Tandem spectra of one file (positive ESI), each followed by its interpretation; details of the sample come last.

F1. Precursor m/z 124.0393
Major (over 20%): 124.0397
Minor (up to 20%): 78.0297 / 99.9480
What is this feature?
Ion formula C6H6NO2+; adduct and structure open. A better scan would help confirm this. Eluted at 5.0 min.

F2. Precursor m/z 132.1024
Major (over 20%): 86.0964 [C5H12N+ loss of CH2O2] / 132.1010 [precursor]
Minor (up to 20%): 87.0989 / 88.0134 / 106.0293 / 112.0309 / 113.9568 / 121.0349 / 122.0183
Identity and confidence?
C6H14NO2+; most likely C6H13NO2 as [M+H]+. No structure assigned. Likely class: Carboxylic acids and derivatives. A better scan would help confirm this. Eluted at 5.1 min.
Possible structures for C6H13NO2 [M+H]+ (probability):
Leucine, CC(C)CC(N)C(=O)O, p=0.31
Isoleucine, CCC(C)C(N)C(=O)O, p=0.03
other, p=0.66

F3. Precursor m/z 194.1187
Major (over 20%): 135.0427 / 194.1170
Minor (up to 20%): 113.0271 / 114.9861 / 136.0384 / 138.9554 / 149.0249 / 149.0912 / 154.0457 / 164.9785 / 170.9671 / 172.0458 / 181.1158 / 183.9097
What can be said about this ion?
Ion formula probably C11H16NO2+. A better scan would help confirm this. Eluted at 5.5 min.

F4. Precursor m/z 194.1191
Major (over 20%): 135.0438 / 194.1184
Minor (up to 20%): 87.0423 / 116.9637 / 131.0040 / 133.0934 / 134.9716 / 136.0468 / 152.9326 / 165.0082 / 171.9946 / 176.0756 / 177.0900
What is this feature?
Ion formula C11H16NO2+; adduct and structure open. A better scan would help confirm this. Eluted at 4.9 min.

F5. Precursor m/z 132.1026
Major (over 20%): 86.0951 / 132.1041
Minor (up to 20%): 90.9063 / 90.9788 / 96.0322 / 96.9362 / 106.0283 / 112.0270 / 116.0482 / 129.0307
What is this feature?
Formula candidates: C6H14NO2+ (31% of fragment height). Small ions: 86.0951 C5H12N+. Commonly read as 86.0951 (leucine or isoleucine immonium), though other structures fit. Eluted at 4.8 min.

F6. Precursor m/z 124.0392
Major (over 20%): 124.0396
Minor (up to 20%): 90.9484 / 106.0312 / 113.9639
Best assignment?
Ion formula probably C6H6NO2+. A better scan would help confirm this. Eluted at 5.9 min.

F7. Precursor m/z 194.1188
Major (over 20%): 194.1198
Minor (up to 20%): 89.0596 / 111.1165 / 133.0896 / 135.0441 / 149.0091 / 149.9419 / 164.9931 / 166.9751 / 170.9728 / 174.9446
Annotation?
Ion formula C11H16NO2+; adduct and structure open. A better scan would help confirm this. Eluted at 5.0 min.

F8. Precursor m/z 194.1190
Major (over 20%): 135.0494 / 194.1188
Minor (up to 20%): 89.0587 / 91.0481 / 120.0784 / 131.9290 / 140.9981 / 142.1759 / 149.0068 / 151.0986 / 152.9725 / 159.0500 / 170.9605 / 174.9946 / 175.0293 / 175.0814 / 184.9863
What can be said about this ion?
Ion formula probably C11H16NO2+. A better scan would help confirm this. Eluted at 5.5 min.

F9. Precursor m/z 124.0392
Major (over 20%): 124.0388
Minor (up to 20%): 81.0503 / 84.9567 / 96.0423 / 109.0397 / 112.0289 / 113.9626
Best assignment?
Ion formula probably C6H6NO2+. Eluted at 4.9 min.

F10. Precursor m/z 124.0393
Major (over 20%): 124.0397 [precursor]
Minor (up to 20%): 80.0478 [C5H6N+ loss of CO2] / 84.9579
Identity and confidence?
C6H6NO2+; most likely C6H5NO2 as [M+H]+. No structure assigned. Eluted at 5.8 min.
Possible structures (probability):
nicotinic acid, O=C(O)c1cccnc1 as [M+H]+, p=0.26
Isonicotinic acid, O=C(O)c1ccncc1 as [M+H]+, p=0.08
pyridin-1-ium-1-carboxylic acid, O=C(O)[n+]1ccccc1 as [M]+, p=0.04
other, p=0.62

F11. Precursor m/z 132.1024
Major (over 20%): 86.0959 [C5H12N+ loss of CH2O2] / 132.1032 [precursor]
Minor (up to 20%): 87.0942 / 93.0203 / 110.0228 / 112.0298 / 113.9657 / 121.0322
What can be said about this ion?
C6H14NO2+; most likely C6H13NO2 as [M+H]+. No structure assigned. Likely class: Carboxylic acids and derivatives. A better scan would help confirm this. Eluted at 5.6 min.
Possible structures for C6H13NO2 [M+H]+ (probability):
Leucine, CC(C)CC(N)C(=O)O, p=0.23
other, p=0.77

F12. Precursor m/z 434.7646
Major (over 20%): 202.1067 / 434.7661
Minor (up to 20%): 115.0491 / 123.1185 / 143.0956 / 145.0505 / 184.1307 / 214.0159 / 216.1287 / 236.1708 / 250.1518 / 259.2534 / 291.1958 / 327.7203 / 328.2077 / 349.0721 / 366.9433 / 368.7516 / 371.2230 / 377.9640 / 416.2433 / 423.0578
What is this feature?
Small ions: 123.1185 C9H15+, 115.0491 C4H7N2O2+. Eluted at 5.0 min.

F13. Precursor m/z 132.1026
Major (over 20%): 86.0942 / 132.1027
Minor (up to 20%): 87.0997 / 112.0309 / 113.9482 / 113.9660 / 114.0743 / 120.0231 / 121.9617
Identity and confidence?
Ion formula C6H14NO2+; adduct and structure open. A better scan would help confirm this. Eluted at 5.8 min.

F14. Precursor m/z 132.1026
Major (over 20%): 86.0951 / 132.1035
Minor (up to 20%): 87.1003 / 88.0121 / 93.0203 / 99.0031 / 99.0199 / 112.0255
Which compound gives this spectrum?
Formula candidates: C6H14NO2+ (41% of fragment height). Top candidate: [M+H]+ of C6H13NO2. Eluted at 5.8 min.

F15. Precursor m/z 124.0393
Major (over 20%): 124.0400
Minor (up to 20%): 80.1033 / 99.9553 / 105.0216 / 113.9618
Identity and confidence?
Ion formula C6H6NO2+; adduct and structure open. A better scan would help confirm this. Eluted at 6.0 min.

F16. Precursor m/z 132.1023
Major (over 20%): 86.0951 [C5H12N+ loss of CH2O2] / 132.1022 [precursor]
Minor (up to 20%): 87.0351 / 87.0998 / 90.9029 / 93.0192 / 108.9155 / 112.0259 / 113.9628 / 120.0257 / 122.0172 / 130.1611
Which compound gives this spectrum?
C6H14NO2+; most likely C6H13NO2 as [M+H]+. No structure assigned. Likely class: Carboxylic acids and derivatives. A better scan would help confirm this. Eluted at 5.3 min.
Possible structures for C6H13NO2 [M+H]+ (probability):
Leucine, CC(C)CC(N)C(=O)O, p=0.16
Isoleucine, CCC(C)C(N)C(=O)O, p=0.05
(2-amino-3-methylbutan-2-yl) formate, CC(C)C(C)(N)OC=O, p=0.04
other, p=0.75

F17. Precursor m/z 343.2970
Major (over 20%): 240.2334 [C15H30NO+ loss of C4H9NO2]
Minor (up to 20%): 149.0202 / 161.0911 [C6H13N2O3+ loss of C13H26] / 169.9848 / 170.9919 / 185.9817 / 195.1809 / 196.8968 / 213.0380 / 239.0235 / 241.2161 [C15H29O2+ loss of C4H10N2O] / 241.2377 / 245.2268 [C18H29+ loss of CH10N2O3] / 261.1196 / 265.2531 [C18H33O+ loss of CH6N2O2] / 269.0259 / 279.0048 / 285.0216 / 315.1532 / 331.2433 / 334.1956 / 341.2466
Which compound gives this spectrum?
Ion formula probably C19H39N2O3+. Eluted at 5.6 min.

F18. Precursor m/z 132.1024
Major (over 20%): 86.0947 [C5H12N+ loss of CH2O2] / 132.1024 [precursor]
Minor (up to 20%): 87.0434 [C4H7O2+ loss of C2H7N] / 90.0157 / 113.9675 / 121.0240 / 121.0357
Best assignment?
[M+H]+ of C6H13NO2; a weak lead is Leucine, CC(C)CC(N)C(=O)O or something close to it. Likely class: Carboxylic acids and derivatives. Eluted at 5.2 min.
Possible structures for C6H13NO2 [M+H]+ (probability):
Leucine, CC(C)CC(N)C(=O)O, p=0.63
Isoleucine, CCC(C)C(N)C(=O)O, p=0.06
other, p=0.31

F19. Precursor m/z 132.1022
Major (over 20%): 86.0953 [C5H12N+ loss of CH2O2] / 132.1016 [precursor]
Minor (up to 20%): 75.0441 / 87.0987 / 93.0150 / 112.0292 / 113.9653 / 120.0290
Identity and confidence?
[M+H]+ of C6H13NO2; a weak lead is Leucine, CC(C)CC(N)C(=O)O or something close to it. Likely class: Carboxylic acids and derivatives. Eluted at 5.3 min.
Possible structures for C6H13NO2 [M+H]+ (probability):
Leucine, CC(C)CC(N)C(=O)O, p=0.61
Isoleucine, CCC(C)C(N)C(=O)O, p=0.07
other, p=0.32

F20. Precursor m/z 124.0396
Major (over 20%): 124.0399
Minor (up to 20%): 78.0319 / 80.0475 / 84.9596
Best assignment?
Ion formula C6H6NO2+; adduct and structure open. A better scan would help confirm this. Eluted at 5.2 min.

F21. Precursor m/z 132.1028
Major (over 20%): 86.0966 [C5H12N+ loss of CH2O2] / 132.1034 [precursor]
Minor (up to 20%): 87.0023 / 87.1001 / 112.0291 / 112.9922 / 113.9613 / 113.9881 / 120.0246 / 121.0369 / 122.0217 / 130.0388
Identity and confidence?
C6H14NO2+; most likely C6H13NO2 as [M+H]+. No structure assigned. Likely class: Carboxylic acids and derivatives. A better scan would help confirm this. Eluted at 5.8 min.
Possible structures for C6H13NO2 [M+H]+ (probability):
Leucine, CC(C)CC(N)C(=O)O, p=0.41
Isoleucine, CCC(C)C(N)C(=O)O, p=0.08
other, p=0.51

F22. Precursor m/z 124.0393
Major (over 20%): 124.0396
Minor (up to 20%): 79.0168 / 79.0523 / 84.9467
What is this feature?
Ion formula probably C6H6NO2+. Eluted at 5.8 min.

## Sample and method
Mass spectrometer: maXis
Sample: run type: blank; method: reverse phase C18, ESI positive, maXis Impact HD
Dataset: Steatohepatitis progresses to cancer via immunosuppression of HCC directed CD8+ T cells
Keywords: Steatohepatitis, cancer, immunosuppression, NASH, NAFLD, HCC
